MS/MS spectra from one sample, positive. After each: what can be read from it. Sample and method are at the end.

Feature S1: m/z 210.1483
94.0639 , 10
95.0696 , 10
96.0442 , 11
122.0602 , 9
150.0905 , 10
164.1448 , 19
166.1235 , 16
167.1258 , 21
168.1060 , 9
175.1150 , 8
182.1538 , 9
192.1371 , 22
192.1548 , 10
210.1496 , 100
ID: Ion formula C12H20NO2+; adduct and structure open. Elutes at 0.5 min.

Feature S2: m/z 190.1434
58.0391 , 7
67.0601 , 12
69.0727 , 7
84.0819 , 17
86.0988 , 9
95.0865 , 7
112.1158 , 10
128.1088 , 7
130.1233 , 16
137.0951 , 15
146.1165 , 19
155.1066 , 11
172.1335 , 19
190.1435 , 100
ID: Ion formula C9H20NO3+; adduct and structure open. Elutes at 0.5 min.

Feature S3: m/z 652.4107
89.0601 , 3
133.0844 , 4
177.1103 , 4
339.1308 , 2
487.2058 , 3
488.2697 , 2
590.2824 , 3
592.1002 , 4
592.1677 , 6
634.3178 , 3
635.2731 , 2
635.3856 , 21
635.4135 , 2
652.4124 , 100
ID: Ion formula C28H62NO15+; adduct and structure open. A better scan would help confirm this. Elutes at 0.4 min.

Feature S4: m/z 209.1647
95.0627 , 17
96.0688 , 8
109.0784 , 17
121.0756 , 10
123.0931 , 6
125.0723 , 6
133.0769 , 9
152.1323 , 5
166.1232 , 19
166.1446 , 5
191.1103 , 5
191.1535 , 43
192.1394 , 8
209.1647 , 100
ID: Likely formula C12H20N2O ([M+H]+, ion C12H21N2O+). Elutes at 0.6 min.

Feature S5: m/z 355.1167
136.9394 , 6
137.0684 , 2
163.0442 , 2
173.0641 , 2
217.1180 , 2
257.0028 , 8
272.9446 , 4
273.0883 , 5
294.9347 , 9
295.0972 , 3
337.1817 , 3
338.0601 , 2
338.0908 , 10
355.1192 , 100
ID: Mass differences fit NH3 to 338.0908, C2H4O2 to 295.0972. No formula scored well. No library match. Elutes at 0.4 min.

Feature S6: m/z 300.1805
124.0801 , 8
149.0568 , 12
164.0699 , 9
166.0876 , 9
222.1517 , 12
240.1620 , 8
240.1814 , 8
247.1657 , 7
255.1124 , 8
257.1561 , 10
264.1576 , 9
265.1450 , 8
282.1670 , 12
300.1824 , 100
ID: Tentative composition C15H26NO5+. Elutes at 0.5 min.

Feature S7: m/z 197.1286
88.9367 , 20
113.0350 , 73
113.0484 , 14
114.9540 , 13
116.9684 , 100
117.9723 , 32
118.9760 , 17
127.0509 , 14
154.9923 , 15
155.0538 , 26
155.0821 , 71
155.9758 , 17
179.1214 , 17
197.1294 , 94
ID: Tentative composition C10H17N2O2+. Another ion of the same compound would help confirm this. Elutes at 0.1 min.

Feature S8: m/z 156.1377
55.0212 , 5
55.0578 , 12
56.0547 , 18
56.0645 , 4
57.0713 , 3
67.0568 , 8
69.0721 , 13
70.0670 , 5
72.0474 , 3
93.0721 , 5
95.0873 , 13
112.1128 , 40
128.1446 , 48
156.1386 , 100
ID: Ion formula C9H18NO+; adduct and structure open. A better scan would help confirm this. Estimated probability 0.97. Elutes at 0.5 min.
Peaks: 112.1128 C7H14N+ (C2H4O lost); 128.1446 C8H18N+ (CO lost); 156.1386 precursor

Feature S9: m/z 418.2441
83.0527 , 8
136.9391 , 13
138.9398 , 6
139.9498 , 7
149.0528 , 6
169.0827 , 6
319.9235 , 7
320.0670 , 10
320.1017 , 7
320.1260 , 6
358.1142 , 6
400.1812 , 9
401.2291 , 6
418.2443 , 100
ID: Tentative composition C20H36NO8+. This spectrum alone may not be enough to confirm it. Elutes at 0.5 min.

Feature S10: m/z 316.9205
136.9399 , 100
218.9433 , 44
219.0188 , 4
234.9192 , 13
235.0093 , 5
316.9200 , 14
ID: Likely salt cluster ion: C4H9O8PNaK2+. Estimated probability 0.97. Elutes at 0.5 min.

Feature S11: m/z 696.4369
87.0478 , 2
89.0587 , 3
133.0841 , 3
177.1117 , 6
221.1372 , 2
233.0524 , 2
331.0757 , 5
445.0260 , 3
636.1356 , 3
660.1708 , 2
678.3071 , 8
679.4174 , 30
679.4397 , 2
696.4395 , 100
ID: Ion formula C30H66NO16+; adduct and structure open. A better scan would help confirm this. Elutes at 0.4 min.

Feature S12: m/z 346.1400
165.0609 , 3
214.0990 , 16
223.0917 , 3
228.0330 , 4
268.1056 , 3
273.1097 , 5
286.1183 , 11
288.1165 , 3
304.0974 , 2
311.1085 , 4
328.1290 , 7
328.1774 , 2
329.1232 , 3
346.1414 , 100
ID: Tentative composition C17H20N3O5+. Estimated probability 0.54. Elutes at 0.4 min.
Peaks: 214.0990 C12H12N3O+; 268.1056 C12H16N2O5+•; 286.1183 C15H16N3O3+ (C2H4O2 lost); 328.1290 C17H18N3O4+ (H2O lost); 346.1414 precursor

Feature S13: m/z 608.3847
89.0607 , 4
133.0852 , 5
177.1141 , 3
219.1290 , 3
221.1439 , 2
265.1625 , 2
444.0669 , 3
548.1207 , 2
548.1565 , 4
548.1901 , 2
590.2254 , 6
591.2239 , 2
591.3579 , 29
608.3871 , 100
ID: [M+NH4]+ of C26H54O14, probably HO-PEG13-OH, OCCOCCOCCOCCOCCOCCOCCOCCOCCOCCOCCOCCOCCO. Estimated probability 0.81. Elutes at 0.4 min.
Peaks: 89.0607 C4H9O2+ (*CCOCCO); 591.3579 C26H55O14+ (NH3 lost); 608.3871 precursor
Chance of each structure for C26H54O14 [M+NH4]+: HO-PEG13-OH, OCCOCCOCCOCCOCCOCCOCCOCCOCCOCCOCCOCCOCCO: 81%; other: 19%

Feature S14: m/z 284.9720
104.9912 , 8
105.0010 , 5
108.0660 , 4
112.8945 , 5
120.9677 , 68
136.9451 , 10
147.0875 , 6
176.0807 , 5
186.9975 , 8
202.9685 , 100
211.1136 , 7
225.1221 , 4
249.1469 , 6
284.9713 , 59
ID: Reads as inorganic or metal-containing ion. Estimated probability 0.80. Elutes at 0.4 min.

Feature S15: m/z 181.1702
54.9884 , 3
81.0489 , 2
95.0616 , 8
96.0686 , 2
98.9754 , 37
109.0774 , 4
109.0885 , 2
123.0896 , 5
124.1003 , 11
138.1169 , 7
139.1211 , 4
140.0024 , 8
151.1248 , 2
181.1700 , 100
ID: Tentative composition C11H21N2+. This spectrum alone may not be enough to confirm it. Elutes at 0.6 min.

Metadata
Source given for the study: Homo sapiens/Rattus norvegicus
This injection: method: QTOF positive mode
Title: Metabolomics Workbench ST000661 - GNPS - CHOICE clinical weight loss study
